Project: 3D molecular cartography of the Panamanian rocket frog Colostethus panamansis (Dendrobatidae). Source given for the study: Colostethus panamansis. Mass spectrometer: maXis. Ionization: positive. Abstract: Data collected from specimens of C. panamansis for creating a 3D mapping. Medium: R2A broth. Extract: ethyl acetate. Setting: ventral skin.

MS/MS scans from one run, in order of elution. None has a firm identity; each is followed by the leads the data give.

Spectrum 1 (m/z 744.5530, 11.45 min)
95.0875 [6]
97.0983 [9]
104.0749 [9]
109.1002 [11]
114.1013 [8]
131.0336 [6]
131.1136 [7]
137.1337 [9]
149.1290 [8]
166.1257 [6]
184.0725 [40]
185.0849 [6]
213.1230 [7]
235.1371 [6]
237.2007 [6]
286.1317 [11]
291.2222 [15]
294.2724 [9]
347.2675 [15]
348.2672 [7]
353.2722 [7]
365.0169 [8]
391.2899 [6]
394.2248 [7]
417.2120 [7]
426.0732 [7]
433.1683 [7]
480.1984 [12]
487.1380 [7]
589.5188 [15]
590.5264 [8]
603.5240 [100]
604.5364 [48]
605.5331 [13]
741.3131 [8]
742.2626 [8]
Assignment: Tentative composition C41H79NO8P+. (p = 0.75).
Fragment ions: 109.1002 = C8H13+; 131.0336 = C5H7O4+; 137.1337 = C10H17+; 184.0725 = C5H15NO4P+; 213.1230 = C8H22O4P+; 589.5188 = C38H69O4+; 590.5264 = C34H73NO4P+

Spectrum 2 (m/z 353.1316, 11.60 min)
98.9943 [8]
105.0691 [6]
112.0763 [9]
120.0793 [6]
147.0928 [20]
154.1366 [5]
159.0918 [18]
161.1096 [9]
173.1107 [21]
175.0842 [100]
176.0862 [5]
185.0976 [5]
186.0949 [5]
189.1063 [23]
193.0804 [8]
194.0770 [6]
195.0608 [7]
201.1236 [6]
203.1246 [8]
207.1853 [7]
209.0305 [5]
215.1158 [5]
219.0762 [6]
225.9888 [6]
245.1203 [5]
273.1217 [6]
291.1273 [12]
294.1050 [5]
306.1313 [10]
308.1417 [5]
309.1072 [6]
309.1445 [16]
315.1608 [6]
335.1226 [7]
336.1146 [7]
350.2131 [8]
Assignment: Tentative composition C16H21N2O7+. A better scan would help confirm this. (p = 0.73).
Possible structures for C16H20N2O7 [M+H]+ (probability): Cc1cc2nc(C(=O)O)c(=O)n(CC(O)C(O)C(O)CO)c2cc1C, p=27%; something else, p=73%
Fragment ions: 105.0691 = C8H9+; 112.0763 = C6H10NO+; 120.0793 = C8H10N+; 147.0928 = C9H11N2+; 159.0918 = C10H11N2+; 185.0976 = C13H13O+; 193.0804 = C6H13N2O5+; 195.0608 = C5H11N2O6+; 201.1236 = C9H17N2O3+; 219.0762 = C11H11N2O3+; 273.1217 = C15H17N2O3+ loss of CH4O4; 309.1072 = C14H17N2O6+ loss of C2H4O; 309.1445 = C15H21N2O5+ loss of CO2; 335.1226 = C16H19N2O6+ loss of H2O

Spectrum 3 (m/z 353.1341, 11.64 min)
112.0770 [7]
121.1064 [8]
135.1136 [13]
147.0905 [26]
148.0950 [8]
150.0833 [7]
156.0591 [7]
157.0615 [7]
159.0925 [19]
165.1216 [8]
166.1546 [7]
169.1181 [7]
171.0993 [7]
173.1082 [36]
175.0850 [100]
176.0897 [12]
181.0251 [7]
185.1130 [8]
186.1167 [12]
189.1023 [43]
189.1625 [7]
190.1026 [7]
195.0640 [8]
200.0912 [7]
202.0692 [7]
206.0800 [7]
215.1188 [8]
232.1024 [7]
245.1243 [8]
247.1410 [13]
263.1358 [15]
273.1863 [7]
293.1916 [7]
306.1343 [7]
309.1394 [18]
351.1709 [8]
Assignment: Likely formula C16H20N2O7 ([M+H]+, ion C16H21N2O7+). (p = 0.75).
Possible structures for C16H20N2O7 [M+H]+ (probability): Cc1cc2nc(C(=O)O)c(=O)n(CC(O)C(O)C(O)CO)c2cc1C, p=38%; something else, p=62%
Fragment ions: 112.0770 = C6H10NO+; 135.1136 = C5H15N2O2+; 147.0905 = C9H11N2+; 157.0615 = C6H9N2O3+; 159.0925 = C10H11N2+; 173.1082 = C11H13N2+; 175.0850 = C10H11N2O+; 181.0251 = C7H5N2O4+; 189.1023 = C11H13N2O+; 189.1625 = C14H21+; 195.0640 = C10H11O4+; 200.0912 = C9H14NO4+; 202.0692 = C8H12NO5+; 206.0800 = C11H12NO3+; 215.1188 = C13H15N2O+

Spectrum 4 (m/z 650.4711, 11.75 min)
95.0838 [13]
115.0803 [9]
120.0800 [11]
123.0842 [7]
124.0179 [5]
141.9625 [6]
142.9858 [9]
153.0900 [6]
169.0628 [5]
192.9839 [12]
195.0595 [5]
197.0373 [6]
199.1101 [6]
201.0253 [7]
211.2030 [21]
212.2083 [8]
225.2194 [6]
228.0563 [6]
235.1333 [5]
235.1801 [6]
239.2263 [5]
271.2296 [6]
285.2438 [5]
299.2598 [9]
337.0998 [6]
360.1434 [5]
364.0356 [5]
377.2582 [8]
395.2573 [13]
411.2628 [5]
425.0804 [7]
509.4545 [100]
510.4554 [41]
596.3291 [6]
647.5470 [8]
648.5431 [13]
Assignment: Likely formula C34H68NO8P ([M+H]+, ion C34H69NO8P+). (p = 0.82).
Fragment ions: 95.0838 = C7H11+; 120.0800 = C8H10N+; 153.0900 = C9H13O2+; 225.2194 = C15H29O+; 235.1333 = C14H19O3+; 285.2438 = C17H33O3+; 299.2598 = C18H35O3+; 395.2573 = C19H40O6P+; 509.4545 = C32H61O4+

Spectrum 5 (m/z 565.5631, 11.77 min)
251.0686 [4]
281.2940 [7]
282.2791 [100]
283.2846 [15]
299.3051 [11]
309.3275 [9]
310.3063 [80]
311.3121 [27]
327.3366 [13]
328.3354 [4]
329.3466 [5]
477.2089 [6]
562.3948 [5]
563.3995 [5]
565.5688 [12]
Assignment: [M+H]+ of C36H72N2O2; a weak lead is N-[2-(hexadecanoylamino)ethyl]octadecanamide, CCCCCCCCCCCCCCCCCC(=O)NCCNC(=O)CCCCCCCCCCCCCCC or something close to it. A better scan would help confirm this. (p = 0.69).
Possible structures for C36H72N2O2 [M+H]+ (probability): N-[2-(hexadecanoylamino)ethyl]octadecanamide, CCCCCCCCCCCCCCCCCC(=O)NCCNC(=O)CCCCCCCCCCCCCCC, p=69%; something else, p=31%
Fragment ions: 281.2940 = C18H37N2+; 282.2791 = C18H36NO+; 299.3051 = C18H39N2O+; 309.3275 = C20H41N2+; 327.3366 = C20H43N2O+; 565.5688 = C36H73N2O2+ precursor

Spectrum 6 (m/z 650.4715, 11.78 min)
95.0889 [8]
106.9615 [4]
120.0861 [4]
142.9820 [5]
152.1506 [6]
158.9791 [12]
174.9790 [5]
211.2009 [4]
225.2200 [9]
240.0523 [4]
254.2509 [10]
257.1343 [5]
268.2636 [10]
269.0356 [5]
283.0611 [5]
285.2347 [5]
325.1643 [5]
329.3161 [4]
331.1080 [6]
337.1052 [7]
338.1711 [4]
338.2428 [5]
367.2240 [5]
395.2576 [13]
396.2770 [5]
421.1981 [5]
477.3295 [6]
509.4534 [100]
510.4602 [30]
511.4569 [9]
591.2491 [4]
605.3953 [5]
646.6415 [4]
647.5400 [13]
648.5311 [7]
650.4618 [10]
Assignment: Likely formula C34H68NO8P ([M+H]+, ion C34H69NO8P+). (p = 0.75).
Fragment ions: 174.9790 = C5H4O5P+; 225.2200 = C15H29O+; 257.1343 = C20H17+; 268.2636 = C17H34NO+; 338.2428 = C16H37NO4P+; 367.2240 = C17H36O6P+; 395.2576 = C19H40O6P+; 509.4534 = C32H61O4+

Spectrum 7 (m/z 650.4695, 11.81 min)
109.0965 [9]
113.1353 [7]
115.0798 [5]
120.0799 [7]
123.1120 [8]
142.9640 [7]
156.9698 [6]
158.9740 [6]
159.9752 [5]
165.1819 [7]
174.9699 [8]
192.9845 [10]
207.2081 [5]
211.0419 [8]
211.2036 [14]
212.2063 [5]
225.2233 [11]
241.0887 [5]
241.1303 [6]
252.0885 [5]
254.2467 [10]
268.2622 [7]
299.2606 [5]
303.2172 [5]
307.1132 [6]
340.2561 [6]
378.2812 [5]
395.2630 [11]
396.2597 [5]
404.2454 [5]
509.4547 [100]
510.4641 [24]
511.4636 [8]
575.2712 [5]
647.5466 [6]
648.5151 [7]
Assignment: Tentative composition C34H69NO8P+. Class: Glycerophospholipids. (p = 0.75).
Fragment ions: 120.0799 = C8H10N+; 211.2036 = C14H27O+; 225.2233 = C15H29O+; 252.0885 = C12H14NO5+; 254.2467 = C16H32NO+; 268.2622 = C17H34NO+; 303.2172 = C16H31O5+; 404.2454 = C16H39NO8P+; 509.4547 = C32H61O4+

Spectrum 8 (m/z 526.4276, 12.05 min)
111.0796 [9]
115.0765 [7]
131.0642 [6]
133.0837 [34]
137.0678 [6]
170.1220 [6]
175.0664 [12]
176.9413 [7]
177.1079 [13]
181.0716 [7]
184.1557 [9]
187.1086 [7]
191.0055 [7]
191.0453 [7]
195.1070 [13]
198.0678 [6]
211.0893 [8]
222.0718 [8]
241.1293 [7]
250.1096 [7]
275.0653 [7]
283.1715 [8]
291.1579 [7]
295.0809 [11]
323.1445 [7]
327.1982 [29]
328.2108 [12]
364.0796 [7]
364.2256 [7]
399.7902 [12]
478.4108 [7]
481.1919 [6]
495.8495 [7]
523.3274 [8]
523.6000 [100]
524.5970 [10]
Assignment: Tentative composition C27H60NO8+. The call may need more than this one scan. Much of the strong signal is not assigned to this ion.

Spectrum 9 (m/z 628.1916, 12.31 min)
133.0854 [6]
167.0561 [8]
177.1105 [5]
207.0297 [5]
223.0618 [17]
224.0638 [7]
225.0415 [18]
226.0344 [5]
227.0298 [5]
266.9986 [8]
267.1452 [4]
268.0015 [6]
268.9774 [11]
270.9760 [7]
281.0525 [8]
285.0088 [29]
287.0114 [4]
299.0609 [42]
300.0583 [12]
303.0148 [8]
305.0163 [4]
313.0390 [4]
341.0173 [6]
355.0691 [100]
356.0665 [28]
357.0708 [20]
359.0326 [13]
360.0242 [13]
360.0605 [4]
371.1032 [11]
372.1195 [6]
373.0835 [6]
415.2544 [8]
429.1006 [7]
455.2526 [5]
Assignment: Reads as siloxane background ion. (p = 0.95)

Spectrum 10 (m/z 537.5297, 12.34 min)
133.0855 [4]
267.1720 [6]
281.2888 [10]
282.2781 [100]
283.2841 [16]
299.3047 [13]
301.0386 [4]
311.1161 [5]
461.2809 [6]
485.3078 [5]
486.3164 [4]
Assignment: [M+H]+ of C34H68N2O2; a weak lead is N-[2-(hexadecanoylamino)ethyl]hexadecanamide, CCCCCCCCCCCCCCCC(=O)NCCNC(=O)CCCCCCCCCCCCCCC or something close to it. A better scan would help confirm this. (p = 0.57).
Possible structures for C34H68N2O2 [M+H]+ (probability): N-[2-(hexadecanoylamino)ethyl]hexadecanamide, CCCCCCCCCCCCCCCC(=O)NCCNC(=O)CCCCCCCCCCCCCCC, p=57%; something else, p=43%
Fragment ions: 282.2781 = C18H36NO+; 299.3047 = C18H39N2O+

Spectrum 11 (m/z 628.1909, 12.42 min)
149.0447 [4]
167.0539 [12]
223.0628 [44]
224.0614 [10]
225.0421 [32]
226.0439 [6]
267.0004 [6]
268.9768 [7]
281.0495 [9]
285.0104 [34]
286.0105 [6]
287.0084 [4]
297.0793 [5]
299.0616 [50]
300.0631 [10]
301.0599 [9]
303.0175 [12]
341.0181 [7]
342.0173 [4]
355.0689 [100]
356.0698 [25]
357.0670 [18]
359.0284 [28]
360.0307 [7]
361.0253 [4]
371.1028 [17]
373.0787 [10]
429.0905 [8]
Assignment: Reads as siloxane background ion. (p = 0.95)

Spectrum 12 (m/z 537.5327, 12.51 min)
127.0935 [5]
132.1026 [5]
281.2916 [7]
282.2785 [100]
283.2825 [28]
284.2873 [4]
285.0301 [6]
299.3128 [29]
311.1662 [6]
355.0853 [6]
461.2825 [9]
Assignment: [M+H]+ of C34H68N2O2; a weak lead is N-[2-(hexadecanoylamino)ethyl]hexadecanamide, CCCCCCCCCCCCCCCC(=O)NCCNC(=O)CCCCCCCCCCCCCCC or something close to it. A better scan would help confirm this. (p = 0.70).
Possible structures for C34H68N2O2 [M+H]+ (probability): N-[2-(hexadecanoylamino)ethyl]hexadecanamide, CCCCCCCCCCCCCCCC(=O)NCCNC(=O)CCCCCCCCCCCCCCC, p=70%; something else, p=30%
Fragment ions: 132.1026 = C6H14NO2+; 282.2785 = C18H36NO+

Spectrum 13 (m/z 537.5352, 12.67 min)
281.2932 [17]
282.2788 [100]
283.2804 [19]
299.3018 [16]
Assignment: [M+H]+ of C34H68N2O2; a weak lead is N-[2-(hexadecanoylamino)ethyl]hexadecanamide, CCCCCCCCCCCCCCCC(=O)NCCNC(=O)CCCCCCCCCCCCCCC or something close to it. A better scan would help confirm this. (p = 0.59).
Possible structures for C34H68N2O2 [M+H]+ (probability): N-[2-(hexadecanoylamino)ethyl]hexadecanamide, CCCCCCCCCCCCCCCC(=O)NCCNC(=O)CCCCCCCCCCCCCCC, p=59%; something else, p=41%
Fragment ions: 281.2932 = C18H37N2+; 282.2788 = C18H36NO+

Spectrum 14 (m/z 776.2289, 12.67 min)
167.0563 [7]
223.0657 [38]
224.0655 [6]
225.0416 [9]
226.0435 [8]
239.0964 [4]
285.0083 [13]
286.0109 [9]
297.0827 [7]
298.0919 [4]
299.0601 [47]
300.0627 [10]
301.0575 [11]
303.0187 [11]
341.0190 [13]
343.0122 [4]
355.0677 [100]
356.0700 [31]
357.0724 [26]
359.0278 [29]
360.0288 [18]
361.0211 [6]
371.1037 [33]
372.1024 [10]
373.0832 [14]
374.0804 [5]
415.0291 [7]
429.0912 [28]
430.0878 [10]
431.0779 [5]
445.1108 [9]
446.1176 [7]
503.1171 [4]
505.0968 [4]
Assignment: Reads as siloxane background ion. (p = 0.95)

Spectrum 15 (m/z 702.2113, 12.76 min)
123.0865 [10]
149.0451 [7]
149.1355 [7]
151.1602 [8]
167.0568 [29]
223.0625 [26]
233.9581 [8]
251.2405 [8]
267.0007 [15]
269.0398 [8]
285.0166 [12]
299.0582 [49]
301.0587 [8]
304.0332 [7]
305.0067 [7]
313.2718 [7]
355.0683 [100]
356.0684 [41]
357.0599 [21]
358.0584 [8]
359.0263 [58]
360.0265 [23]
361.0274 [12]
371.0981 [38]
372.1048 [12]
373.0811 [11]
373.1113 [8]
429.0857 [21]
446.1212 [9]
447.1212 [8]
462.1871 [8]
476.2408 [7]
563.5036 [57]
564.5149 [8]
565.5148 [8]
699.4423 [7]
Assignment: Reads as siloxane background ion. A better scan would help confirm this. (p = 0.93)

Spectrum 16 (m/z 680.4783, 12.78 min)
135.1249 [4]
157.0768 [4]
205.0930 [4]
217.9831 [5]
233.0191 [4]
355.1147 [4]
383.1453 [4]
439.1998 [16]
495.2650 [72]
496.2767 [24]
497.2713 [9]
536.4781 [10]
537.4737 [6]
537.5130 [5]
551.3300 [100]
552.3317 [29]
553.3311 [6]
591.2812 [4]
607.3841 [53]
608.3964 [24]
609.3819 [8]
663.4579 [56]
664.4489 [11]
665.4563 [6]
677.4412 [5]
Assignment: [M+NH4]+ of C42H63O4P, probably Tris(2,4-di-tert-butylphenyl)phosphate, CC(C)(C)c1ccc(OP(=O)(Oc2ccc(C(C)(C)C)cc2C(C)(C)C)Oc2ccc(C(C)(C)C)cc2C(C)(C)C)c(C(C)(C)C)c1. Class: Organic phosphoric acids and derivatives. (p = 0.78).
Possible structures for C42H63O4P [M+NH4]+ (probability): Tris(2,4-di-tert-butylphenyl)phosphate, CC(C)(C)c1ccc(OP(=O)(Oc2ccc(C(C)(C)C)cc2C(C)(C)C)Oc2ccc(C(C)(C)C)cc2C(C)(C)C)c(C(C)(C)C)c1, p=78%; something else, p=22%
Fragment ions: 439.1998 = C26H32O4P+; 495.2650 = C30H40O4P+; 536.4781 = C37H62NO+; 551.3300 = C34H48O4P+; 607.3841 = C38H56O4P+ loss of C4H11N; 663.4579 = C42H64O4P+ loss of NH3; 664.4489 = C41H63NO4P+ loss of CH4
